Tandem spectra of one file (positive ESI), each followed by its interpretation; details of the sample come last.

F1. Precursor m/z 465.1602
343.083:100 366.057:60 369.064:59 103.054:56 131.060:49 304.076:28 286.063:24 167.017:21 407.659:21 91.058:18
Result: By mass alone: 131.060 C8H7N2+, 103.054 C8H7+. No formula scored well. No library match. RT = 12.4 min

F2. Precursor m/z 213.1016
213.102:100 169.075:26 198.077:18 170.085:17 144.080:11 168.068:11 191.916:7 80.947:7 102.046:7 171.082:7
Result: Ion formula probably C13H13N2O+. RT = 15.8 min

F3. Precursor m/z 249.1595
137.048:100[C7H7NO2+•] 119.037:85[C7H5NO+•] 92.026:36[C6H4O+•] 91.042:23[C6H5N+•] 127.921:19 149.108:16[C9H13N2+] 120.041:14 109.074:14 231.150:14[C14H19N2O+] 129.090:13
Result: Ion formula probably C14H21N2O2+. (p = 0.82). RT = 16.0 min

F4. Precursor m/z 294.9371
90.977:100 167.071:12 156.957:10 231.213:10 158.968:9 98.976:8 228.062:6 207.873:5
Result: Likely salt cluster ion: C4O4F6Na3+. (p = 0.97). RT = 19.0 min

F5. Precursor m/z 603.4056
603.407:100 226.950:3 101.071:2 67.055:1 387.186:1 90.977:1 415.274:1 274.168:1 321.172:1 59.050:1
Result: By mass alone: 101.071 C4H9N2O+, 59.050 C3H7O+. No formula scored well. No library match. RT = 20.9 min

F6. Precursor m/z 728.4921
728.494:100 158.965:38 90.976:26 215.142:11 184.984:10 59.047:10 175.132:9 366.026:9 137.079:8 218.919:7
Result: No formula scored well. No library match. RT = 21.0 min

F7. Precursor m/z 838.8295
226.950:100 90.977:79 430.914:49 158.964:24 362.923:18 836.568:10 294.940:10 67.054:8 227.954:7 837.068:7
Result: By mass alone: 67.054 C5H7+. No formula scored well. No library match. RT = 24.5 min

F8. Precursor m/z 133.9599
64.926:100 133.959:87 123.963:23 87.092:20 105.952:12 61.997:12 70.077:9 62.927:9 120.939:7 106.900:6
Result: Reads as inorganic or metal-containing ion. (p = 0.80). RT = 24.7 min

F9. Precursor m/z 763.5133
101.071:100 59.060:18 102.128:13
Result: By mass alone: 102.128 C6H16N+, 101.071 C4H9N2O+, 59.060 C2H7N2+. No formula scored well. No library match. RT = 25.1 min

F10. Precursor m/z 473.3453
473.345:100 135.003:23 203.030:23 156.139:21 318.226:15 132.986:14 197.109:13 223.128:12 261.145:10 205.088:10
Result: By mass alone: 156.139 C9H18NO+. No formula scored well. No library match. RT = 25.6 min

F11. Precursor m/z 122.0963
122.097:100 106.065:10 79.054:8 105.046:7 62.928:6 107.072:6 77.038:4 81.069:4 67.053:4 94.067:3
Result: Composition C8H12N+; not identified further. A better scan would help confirm this. RT = 27.3 min

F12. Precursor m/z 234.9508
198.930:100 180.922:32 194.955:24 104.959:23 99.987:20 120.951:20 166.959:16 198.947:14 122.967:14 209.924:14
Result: Reads as inorganic or metal-containing ion. (p = 0.65). RT = 29.2 min

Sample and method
Organism: Pseudomonas aeruginosa
Acquired on: timsTOF Pro
Run details: strain: isolate F2166; extract: methanol; method: reversed-phase C18 LC-MS, ESI positive, timsTOF Pro; time: grown to OD600 about 2; material: bacterial cell pellet; medium: LB medium
Dataset: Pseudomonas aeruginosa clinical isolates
Tags: Pseudomonas aeruginosa
